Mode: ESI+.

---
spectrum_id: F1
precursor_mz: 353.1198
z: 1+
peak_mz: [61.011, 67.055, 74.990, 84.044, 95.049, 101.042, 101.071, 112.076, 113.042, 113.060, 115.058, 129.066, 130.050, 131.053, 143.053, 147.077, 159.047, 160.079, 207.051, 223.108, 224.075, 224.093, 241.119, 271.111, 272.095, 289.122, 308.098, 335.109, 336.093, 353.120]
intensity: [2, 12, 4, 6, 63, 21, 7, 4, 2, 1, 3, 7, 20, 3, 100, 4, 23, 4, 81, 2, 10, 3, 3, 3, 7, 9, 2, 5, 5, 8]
label: [null, "C5H7+", null, "C4H6NO+", "C6H7O+", "C5H9S+", "C4H9N2O+", null, null, null, null, "C5H9N2O2+", "C5H8NO3+", null, "C7H11OS+", "C5H11N2O3+", "C7H11O2S+ (loss of C6H14N2O3S)", null, "C8H15O2S2+ (loss of C5H10N2O3)", null, "C11H14NO2S+ (loss of C2H11NO3S)", null, null, null, "C12H18NO4S+ (loss of CH7NOS)", "C12H21N2O4S+ (loss of CH4OS)", null, "C13H23N2O4S2+ (loss of H2O)", "C13H22NO5S2+ (loss of NH3)", "C13H25N2O5S2+ precursor"]
Call: C13H25N2O5S2+; most likely C13H24N2O5S2 as [M+H]+. No structure assigned. Class: Carboxylic acids and derivatives. (p = 0.73). Elutes at 40 s.

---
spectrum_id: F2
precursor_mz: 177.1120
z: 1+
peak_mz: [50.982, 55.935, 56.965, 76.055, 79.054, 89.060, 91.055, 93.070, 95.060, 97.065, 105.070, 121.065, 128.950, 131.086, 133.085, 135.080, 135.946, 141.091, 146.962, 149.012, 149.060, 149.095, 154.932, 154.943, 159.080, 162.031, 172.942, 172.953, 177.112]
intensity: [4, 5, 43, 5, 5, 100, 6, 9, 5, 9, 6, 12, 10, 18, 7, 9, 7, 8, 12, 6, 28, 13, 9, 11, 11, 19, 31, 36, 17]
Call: Ion formula C8H17O4+; adduct and structure open. Elutes at 40 s.

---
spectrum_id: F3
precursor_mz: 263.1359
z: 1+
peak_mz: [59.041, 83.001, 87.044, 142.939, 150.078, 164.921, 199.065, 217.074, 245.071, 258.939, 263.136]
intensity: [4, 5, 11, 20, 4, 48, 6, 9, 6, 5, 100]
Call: Fragments with one fitting formula: 150.078 C6H8N5+, 87.044 C4H7O2+. Elutes at 42 s.

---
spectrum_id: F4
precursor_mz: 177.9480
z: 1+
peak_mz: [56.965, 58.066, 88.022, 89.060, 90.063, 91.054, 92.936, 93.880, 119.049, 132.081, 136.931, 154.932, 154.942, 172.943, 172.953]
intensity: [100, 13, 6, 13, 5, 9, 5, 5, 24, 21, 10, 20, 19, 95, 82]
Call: Likely inorganic or metal-containing ion. (p = 0.80). Elutes at 42 s.

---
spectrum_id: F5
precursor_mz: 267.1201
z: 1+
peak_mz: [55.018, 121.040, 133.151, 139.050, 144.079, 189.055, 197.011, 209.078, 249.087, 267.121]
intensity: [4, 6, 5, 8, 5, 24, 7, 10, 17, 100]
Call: Ion formula probably C12H20NaO5+. This scan alone may not settle the call. Elutes at 43 s.

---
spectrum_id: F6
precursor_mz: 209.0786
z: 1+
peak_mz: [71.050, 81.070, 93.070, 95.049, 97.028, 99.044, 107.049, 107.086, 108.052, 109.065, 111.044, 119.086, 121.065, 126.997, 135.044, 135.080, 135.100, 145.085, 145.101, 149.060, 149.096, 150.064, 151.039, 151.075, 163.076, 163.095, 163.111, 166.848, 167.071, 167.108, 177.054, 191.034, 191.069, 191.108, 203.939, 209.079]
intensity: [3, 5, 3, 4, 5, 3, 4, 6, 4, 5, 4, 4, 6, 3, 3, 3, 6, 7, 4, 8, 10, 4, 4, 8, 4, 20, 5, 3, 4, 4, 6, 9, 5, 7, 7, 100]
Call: Ion formula probably C9H14NaO4+. This scan alone may not settle the call. Elutes at 43 s.

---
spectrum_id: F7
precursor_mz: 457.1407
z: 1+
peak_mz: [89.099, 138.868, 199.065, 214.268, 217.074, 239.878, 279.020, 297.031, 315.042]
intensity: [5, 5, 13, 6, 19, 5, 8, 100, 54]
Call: Candidate ion formulas, none certain: C23H22FN2O7+, score 0.24. Elutes at 44 s.

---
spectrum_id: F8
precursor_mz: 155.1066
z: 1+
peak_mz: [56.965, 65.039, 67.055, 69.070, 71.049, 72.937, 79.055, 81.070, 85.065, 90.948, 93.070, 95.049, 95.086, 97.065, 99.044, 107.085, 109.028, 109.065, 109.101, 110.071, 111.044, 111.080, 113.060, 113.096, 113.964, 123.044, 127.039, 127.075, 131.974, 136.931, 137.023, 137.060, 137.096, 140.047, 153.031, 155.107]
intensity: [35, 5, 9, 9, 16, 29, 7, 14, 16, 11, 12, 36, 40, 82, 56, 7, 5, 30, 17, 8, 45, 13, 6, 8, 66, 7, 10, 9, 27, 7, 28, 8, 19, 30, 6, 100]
label: [null, "C5H5+ (loss of C4H10O2)", "C5H7+ (loss of C4H8O2)", "C5H9+ (loss of C4H6O2)", "C4H7O+ (loss of C5H8O)", null, "C6H7+ (loss of C3H8O2)", "C6H9+ (loss of C3H6O2)", "C5H9O+ (loss of C4H6O)", null, "C7H9+ (loss of C2H6O2)", "C6H7O+ (loss of C3H8O)", "C7H11+ (loss of C2H4O2)", "C6H9O+ (loss of C3H6O)", "C5H7O2+ (loss of C4H8)", "C8H11+ (loss of CH4O2)", null, "C7H9O+ (loss of C2H6O)", "C8H13+ (loss of CH2O2)", null, "C6H7O2+ (loss of C3H8)", "C7H11O+ (loss of C2H4O)", "C6H9O2+ (loss of C3H6)", "C7H13O+ (loss of C2H2O)", null, null, null, "C7H11O2+ (loss of C2H4)", null, null, null, null, "C9H13O+ (loss of H2O)", null, null, "C9H15O2+ precursor"]
Call: C9H15O2+; most likely C9H14O2 as [M+H]+. No structure assigned. (p = 0.85). Elutes at 45 s.

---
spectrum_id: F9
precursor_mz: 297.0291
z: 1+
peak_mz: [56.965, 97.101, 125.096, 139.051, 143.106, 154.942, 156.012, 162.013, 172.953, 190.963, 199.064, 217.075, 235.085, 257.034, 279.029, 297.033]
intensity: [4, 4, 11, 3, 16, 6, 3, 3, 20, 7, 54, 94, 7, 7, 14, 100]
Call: Unassigned. Elutes at 45 s.

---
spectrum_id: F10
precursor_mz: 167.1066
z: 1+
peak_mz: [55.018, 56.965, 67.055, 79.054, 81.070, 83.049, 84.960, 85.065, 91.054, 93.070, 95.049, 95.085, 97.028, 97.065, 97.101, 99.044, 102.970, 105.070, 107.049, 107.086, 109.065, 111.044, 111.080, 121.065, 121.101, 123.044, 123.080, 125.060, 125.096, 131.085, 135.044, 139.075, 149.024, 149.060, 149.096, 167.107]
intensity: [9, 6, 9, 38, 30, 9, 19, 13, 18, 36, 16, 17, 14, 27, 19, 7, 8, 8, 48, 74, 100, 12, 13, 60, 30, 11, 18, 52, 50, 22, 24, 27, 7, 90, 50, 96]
label: ["C3H3O+ (loss of C7H12O)", null, "C5H7+ (loss of C5H8O2)", "C6H7+ (loss of C4H8O2)", "C6H9+ (loss of C4H6O2)", "C5H7O+ (loss of C5H8O)", null, "C5H9O+ (loss of C5H6O)", "C7H7+ (loss of C3H8O2)", "C7H9+ (loss of C3H6O2)", "C6H7O+ (loss of C4H8O)", "C7H11+ (loss of C3H4O2)", "C5H5O2+ (loss of C5H10)", "C6H9O+ (loss of C4H6O)", "C7H13+ (loss of C3H2O2)", "C5H7O2+ (loss of C5H8)", null, "C8H9+ (loss of C2H6O2)", "C7H7O+ (loss of C3H8O)", "C8H11+ (loss of C2H4O2)", "C7H9O+ (loss of C3H6O)", "C6H7O2+ (loss of C4H8)", "C7H11O+ (loss of C3H4O)", "C8H9O+ (loss of C2H6O)", "C9H13+ (loss of CH2O2)", "C7H7O2+ (loss of C3H8)", "C8H11O+ (loss of C2H4O)", "C7H9O2+ (loss of C3H6)", "C8H13O+ (loss of C2H2O)", "C10H11+ (loss of 2 H2O)", null, "C8H11O2+ (loss of C2H4)", null, null, "C10H13O+ (loss of H2O)", "C10H15O2+ precursor"]
Call: C10H15O2+; most likely C10H14O2 as [M+H]+. No structure assigned. (p = 0.84). Elutes at 48 s.

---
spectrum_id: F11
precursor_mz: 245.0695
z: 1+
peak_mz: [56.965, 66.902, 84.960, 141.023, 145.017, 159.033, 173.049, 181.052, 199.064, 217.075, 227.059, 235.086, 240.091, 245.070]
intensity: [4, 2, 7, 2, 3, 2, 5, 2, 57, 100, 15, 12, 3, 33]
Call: Likely metal adduct ion. (p = 0.85). Elutes at 49 s.

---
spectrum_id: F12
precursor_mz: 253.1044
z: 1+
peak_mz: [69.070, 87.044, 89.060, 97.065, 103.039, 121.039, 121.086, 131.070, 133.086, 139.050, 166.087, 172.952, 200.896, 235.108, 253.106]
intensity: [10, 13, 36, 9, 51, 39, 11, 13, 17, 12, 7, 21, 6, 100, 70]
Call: Ion formula probably C11H18NaO5+. This scan alone may not settle the call. Elutes at 51 s.

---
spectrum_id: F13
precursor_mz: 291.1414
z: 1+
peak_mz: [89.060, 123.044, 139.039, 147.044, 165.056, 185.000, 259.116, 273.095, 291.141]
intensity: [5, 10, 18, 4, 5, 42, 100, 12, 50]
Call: Mass differences fit CH4O to 259.116. Fragments with one fitting formula: 123.044 C7H7O2+. Elutes at 52 s.

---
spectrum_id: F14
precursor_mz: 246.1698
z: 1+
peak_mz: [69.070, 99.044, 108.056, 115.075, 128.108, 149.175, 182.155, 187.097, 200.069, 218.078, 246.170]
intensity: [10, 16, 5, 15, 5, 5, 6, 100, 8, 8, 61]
label: ["C5H9+ (loss of C7H15NO4)", "C5H7O2+ (loss of C7H17NO2)", null, "C6H11O2+ (loss of C6H13NO2)", "C7H14NO+ (loss of C5H10O3)", null, null, "C9H15O4+ (loss of C3H9N)", null, null, "C12H24NO4+ precursor"]
Call: C12H24NO4+; most likely C12H24NO4 as [M]+. No structure assigned. (p = 0.88). Elutes at 52 s.

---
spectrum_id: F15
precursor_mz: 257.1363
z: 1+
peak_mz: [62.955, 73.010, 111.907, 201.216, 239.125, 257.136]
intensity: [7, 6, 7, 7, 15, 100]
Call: Ion formula probably C11H22NaO5+. This scan alone may not settle the call. Elutes at 54 s.

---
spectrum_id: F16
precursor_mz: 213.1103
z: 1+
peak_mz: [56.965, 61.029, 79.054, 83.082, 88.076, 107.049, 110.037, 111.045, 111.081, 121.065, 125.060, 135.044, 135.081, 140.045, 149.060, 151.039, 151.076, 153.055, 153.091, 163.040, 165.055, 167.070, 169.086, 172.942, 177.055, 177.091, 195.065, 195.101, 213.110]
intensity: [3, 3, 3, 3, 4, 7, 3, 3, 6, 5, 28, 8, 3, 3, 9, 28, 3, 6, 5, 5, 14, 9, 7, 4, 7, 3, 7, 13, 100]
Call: Ion formula probably C9H18NaO4+. This spectrum alone may not be enough to confirm it. Elutes at 57 s.

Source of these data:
Source: Homo sapiens
Instrument: Q Exactive
Preparation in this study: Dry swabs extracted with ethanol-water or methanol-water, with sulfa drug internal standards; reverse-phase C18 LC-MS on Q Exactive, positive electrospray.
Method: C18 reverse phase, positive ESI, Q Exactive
Material: skin swab
Treatment: bacteriophage therapy with antibiotics
Clinical group: Staphylococcus aureus device infection
Extract: ethanol-water (1:1)
Time: day 26
Dataset: Bacteriophage
Repository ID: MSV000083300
